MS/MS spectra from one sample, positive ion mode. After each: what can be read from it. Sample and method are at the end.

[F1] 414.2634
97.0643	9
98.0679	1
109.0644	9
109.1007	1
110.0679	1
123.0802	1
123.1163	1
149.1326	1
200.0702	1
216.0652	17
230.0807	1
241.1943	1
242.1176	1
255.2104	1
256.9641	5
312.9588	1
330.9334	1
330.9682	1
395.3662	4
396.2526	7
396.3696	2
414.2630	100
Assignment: Tentative composition C25H36NO4+. This scan alone may not settle the call. Confidence 0.89. RT 1.2 min.
Peaks: m/z 414.2630 precursor; m/z 396.2526 C25H34NO3+ loss of H2O; m/z 255.2104 C19H27+; m/z 241.1943 C18H25+; m/z 216.0652 C12H10NO3+; m/z 200.0702 C12H10NO2+; m/z 123.1163 C9H15+; m/z 123.0802 C8H11O+; m/z 109.1007 C8H13+; m/z 109.0644 C7H9O+; m/z 97.0643 C6H9O+

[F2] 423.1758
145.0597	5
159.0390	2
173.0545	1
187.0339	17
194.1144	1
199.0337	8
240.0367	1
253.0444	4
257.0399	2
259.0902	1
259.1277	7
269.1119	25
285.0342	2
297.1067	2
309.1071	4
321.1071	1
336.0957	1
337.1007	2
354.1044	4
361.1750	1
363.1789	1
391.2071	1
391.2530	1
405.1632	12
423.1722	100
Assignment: Tentative formulas, best first: C20H27N2O8+, score 0.44. By mass alone: 173.0545 C6H9N2O4+, 145.0597 C5H9N2O3+. RT 2.6 min.

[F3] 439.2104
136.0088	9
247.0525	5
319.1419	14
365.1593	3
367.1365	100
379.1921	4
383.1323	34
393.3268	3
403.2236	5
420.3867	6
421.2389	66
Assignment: The ion is C26H31O6+. This scan alone may not settle the call. Much of the strong signal is not assigned to this ion. RT 3.6 min.

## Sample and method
Source given for the study: soil microbial community
MS platform: LTQ Orbitrap Velos Pro
Study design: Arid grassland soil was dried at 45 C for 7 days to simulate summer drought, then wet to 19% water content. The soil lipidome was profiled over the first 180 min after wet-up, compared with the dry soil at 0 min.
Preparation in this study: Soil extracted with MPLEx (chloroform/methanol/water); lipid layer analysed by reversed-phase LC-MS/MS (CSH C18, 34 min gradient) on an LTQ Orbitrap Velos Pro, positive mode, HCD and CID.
Treatment: rewetting with water to 19% gravimetric water
Time: 180 min after wet-up
Material: arid grassland soil
Method: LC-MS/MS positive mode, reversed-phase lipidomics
Project: Influence of drought and wet-up on the soil lipidome (PNNL Soils SFA)
Keywords: soil lipidomics, drought, wet-up
